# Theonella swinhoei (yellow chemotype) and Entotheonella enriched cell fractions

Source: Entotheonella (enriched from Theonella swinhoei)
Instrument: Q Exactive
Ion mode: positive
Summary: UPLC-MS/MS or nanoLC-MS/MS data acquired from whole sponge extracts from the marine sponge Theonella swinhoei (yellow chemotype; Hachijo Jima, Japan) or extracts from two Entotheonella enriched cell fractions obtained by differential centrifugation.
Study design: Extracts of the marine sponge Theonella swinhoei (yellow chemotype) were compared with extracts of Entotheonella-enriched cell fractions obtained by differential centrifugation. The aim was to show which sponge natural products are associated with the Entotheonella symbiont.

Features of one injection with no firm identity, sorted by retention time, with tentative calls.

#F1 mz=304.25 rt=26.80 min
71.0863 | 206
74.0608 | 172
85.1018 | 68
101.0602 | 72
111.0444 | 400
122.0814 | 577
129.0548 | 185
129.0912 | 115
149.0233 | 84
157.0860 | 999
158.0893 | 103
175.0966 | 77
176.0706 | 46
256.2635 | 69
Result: By mass alone: 129.0912 C7H13O2+, 122.0814 C4H12NO3+, 101.0602 C5H9O2+, 85.1018 C6H13+, 74.0608 C3H8NO+, 71.0863 C5H11+.

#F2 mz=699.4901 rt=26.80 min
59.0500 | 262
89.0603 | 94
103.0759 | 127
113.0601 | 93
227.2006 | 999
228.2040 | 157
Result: By mass alone: 113.0601 C6H9O2+, 103.0759 C5H11O2+, 89.0603 C4H9O2+, 59.0500 C3H7O+.

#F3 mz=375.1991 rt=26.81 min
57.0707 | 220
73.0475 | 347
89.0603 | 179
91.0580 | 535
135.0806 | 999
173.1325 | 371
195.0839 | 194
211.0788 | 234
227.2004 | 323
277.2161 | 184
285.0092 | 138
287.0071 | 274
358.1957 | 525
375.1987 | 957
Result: By mass alone: 89.0603 C4H9O2+, 57.0707 C4H9+.

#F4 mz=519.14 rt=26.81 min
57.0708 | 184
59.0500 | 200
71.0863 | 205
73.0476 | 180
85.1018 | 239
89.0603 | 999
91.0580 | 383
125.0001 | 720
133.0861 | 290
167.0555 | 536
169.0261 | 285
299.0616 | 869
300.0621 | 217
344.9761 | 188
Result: Reads as siloxane background ion. Confidence 0.95.

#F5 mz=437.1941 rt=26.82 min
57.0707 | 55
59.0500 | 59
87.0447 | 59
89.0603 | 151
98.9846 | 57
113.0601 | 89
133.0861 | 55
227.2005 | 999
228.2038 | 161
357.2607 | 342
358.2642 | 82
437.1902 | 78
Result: By mass alone: 113.0601 C6H9O2+, 89.0603 C4H9O2+, 87.0447 C4H7O2+, 59.0500 C3H7O+, 57.0707 C4H9+.

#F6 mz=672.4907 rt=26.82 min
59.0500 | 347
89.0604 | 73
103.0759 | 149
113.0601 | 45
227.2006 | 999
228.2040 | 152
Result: By mass alone: 103.0759 C5H11O2+, 89.0604 C4H9O2+, 59.0500 C3H7O+.

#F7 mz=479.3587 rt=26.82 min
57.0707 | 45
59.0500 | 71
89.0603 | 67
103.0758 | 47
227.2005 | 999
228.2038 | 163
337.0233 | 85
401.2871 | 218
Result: By mass alone: 89.0603 C4H9O2+, 59.0500 C3H7O+.

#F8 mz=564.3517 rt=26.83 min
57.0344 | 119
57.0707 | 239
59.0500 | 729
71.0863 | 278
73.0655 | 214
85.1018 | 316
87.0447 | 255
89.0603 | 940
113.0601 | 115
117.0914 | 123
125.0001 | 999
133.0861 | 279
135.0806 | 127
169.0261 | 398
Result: By mass alone: 117.0914 C6H13O2+, 113.0601 C6H9O2+, 89.0603 C4H9O2+, 87.0447 C4H7O2+, 85.1018 C6H13+, 73.0655 C4H9O+, 71.0863 C5H11+, 59.0500 C3H7O+, 57.0707 C4H9+.

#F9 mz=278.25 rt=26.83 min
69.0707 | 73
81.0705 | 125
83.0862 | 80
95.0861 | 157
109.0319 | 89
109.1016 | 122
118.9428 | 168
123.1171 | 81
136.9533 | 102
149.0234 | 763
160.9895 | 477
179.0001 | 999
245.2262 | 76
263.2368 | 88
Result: By mass alone: 123.1171 C9H15+, 109.1016 C8H13+, 95.0861 C7H11+, 83.0862 C6H11+, 81.0705 C6H9+, 69.0707 C5H9+.

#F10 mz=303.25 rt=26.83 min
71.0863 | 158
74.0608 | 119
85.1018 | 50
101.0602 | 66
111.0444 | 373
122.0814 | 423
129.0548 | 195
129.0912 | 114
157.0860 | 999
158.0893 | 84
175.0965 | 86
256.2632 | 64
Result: By mass alone: 101.0602 C5H9O2+, 85.1018 C6H13+, 74.0608 C3H8NO+, 71.0863 C5H11+.

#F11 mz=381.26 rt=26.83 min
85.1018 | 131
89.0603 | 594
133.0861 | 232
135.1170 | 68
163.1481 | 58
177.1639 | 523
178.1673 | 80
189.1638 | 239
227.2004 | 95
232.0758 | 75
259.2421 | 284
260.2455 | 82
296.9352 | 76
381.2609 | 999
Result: By mass alone: 135.1170 C10H15+, 89.0603 C4H9O2+, 85.1018 C6H13+.

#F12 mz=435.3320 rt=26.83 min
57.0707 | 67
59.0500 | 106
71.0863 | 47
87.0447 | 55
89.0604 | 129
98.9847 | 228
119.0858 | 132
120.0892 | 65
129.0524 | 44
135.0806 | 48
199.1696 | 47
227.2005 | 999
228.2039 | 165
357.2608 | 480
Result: By mass alone: 119.0858 C9H11+, 89.0604 C4H9O2+, 87.0447 C4H7O2+, 59.0500 C3H7O+, 57.0707 C4H9+.

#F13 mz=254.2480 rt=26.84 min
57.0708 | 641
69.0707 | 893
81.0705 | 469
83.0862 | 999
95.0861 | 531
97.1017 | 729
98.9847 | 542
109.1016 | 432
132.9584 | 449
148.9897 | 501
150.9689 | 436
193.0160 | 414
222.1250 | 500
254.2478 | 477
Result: By mass alone: 109.1016 C8H13+, 97.1017 C7H13+, 95.0861 C7H11+, 83.0862 C6H11+, 81.0705 C6H9+, 69.0707 C5H9+.

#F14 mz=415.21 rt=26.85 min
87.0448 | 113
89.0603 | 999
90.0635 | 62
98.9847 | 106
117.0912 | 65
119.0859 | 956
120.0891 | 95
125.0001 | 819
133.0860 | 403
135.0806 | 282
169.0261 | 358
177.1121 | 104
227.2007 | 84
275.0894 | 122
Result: By mass alone: 135.0806 C9H11O+, 119.0859 C9H11+, 117.0912 C6H13O2+, 89.0603 C4H9O2+, 87.0448 C4H7O2+.

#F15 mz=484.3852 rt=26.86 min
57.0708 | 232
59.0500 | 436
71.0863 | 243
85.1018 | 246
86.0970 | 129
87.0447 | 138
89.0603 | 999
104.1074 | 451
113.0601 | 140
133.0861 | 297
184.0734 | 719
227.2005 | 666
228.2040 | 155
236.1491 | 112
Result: By mass alone: 113.0601 C6H9O2+, 104.1074 C5H14NO+, 89.0603 C4H9O2+, 87.0447 C4H7O2+, 86.0970 C5H12N+, 85.1018 C6H13+, 71.0863 C5H11+, 59.0500 C3H7O+.

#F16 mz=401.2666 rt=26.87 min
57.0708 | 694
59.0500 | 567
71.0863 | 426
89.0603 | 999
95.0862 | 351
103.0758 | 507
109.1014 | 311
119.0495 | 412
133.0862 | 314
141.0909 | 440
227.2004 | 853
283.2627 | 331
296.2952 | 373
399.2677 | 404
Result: By mass alone: 109.1014 C8H13+, 103.0758 C5H11O2+, 95.0862 C7H11+, 89.0603 C4H9O2+, 71.0863 C5H11+, 59.0500 C3H7O+.

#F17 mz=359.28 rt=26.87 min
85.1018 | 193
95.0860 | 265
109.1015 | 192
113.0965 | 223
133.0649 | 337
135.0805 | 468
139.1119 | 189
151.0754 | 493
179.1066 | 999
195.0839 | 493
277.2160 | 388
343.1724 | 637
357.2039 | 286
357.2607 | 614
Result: By mass alone: 113.0965 C7H13O+, 109.1015 C8H13+, 95.0860 C7H11+, 85.1018 C6H13+.

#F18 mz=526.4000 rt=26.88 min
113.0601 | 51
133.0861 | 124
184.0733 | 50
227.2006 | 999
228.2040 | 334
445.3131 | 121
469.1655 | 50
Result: By mass alone: 113.0601 C6H9O2+.

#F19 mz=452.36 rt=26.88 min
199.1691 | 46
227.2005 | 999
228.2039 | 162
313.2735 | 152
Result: No confident match or formula.

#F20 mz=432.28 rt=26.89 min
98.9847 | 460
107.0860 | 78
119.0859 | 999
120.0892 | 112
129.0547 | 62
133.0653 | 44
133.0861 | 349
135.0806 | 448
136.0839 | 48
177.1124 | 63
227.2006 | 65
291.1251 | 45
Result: By mass alone: 119.0859 C9H11+, 107.0860 C8H11+.

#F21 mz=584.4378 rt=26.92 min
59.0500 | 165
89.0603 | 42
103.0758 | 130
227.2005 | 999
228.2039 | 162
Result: By mass alone: 103.0758 C5H11O2+, 59.0500 C3H7O+.

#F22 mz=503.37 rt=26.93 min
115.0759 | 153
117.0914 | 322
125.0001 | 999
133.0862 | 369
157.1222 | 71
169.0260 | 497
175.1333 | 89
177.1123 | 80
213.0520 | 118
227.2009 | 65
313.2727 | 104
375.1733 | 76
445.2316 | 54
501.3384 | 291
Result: By mass alone: 117.0914 C6H13O2+, 115.0759 C6H11O2+.

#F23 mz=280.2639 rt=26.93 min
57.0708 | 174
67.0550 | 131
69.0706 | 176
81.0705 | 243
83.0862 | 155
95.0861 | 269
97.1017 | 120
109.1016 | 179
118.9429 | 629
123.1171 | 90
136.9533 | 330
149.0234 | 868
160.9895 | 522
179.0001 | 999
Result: By mass alone: 123.1171 C9H15+, 109.1016 C8H13+, 97.1017 C7H13+, 95.0861 C7H11+, 83.0862 C6H11+, 81.0705 C6H9+, 69.0706 C5H9+, 67.0550 C5H7+.

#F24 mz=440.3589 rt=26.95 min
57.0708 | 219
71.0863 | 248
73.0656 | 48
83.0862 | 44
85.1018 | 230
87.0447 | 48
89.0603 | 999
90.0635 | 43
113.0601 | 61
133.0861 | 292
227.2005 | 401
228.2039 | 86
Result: By mass alone: 113.0601 C6H9O2+, 89.0603 C4H9O2+, 85.1018 C6H13+, 71.0863 C5H11+.

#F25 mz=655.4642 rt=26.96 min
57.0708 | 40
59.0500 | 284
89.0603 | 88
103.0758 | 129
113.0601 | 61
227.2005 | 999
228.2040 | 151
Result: By mass alone: 113.0601 C6H9O2+, 103.0758 C5H11O2+, 89.0603 C4H9O2+, 59.0500 C3H7O+.

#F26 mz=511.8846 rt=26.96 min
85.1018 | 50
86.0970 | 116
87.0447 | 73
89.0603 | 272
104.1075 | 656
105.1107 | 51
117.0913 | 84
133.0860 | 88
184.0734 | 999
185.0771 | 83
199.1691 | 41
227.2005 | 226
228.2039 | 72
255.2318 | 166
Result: By mass alone: 117.0913 C6H13O2+, 104.1075 C5H14NO+, 89.0603 C4H9O2+, 87.0447 C4H7O2+, 86.0970 C5H12N+, 85.1018 C6H13+.

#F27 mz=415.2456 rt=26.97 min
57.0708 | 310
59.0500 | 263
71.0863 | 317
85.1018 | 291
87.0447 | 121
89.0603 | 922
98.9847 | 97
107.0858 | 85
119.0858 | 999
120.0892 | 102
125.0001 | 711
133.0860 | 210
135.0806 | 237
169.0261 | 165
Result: By mass alone: 119.0858 C9H11+, 107.0858 C8H11+, 89.0603 C4H9O2+, 87.0447 C4H7O2+, 85.1018 C6H13+, 71.0863 C5H11+, 59.0500 C3H7O+.

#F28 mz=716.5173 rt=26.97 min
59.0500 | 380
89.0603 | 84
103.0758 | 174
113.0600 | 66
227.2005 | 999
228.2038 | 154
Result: By mass alone: 113.0600 C6H9O2+, 103.0758 C5H11O2+, 89.0603 C4H9O2+, 59.0500 C3H7O+.

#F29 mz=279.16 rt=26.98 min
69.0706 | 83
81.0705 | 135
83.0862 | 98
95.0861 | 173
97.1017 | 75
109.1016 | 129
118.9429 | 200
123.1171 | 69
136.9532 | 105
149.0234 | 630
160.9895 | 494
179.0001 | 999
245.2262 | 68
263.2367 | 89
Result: By mass alone: 123.1171 C9H15+, 109.1016 C8H13+, 97.1017 C7H13+, 95.0861 C7H11+, 83.0862 C6H11+, 81.0705 C6H9+, 69.0706 C5H9+.
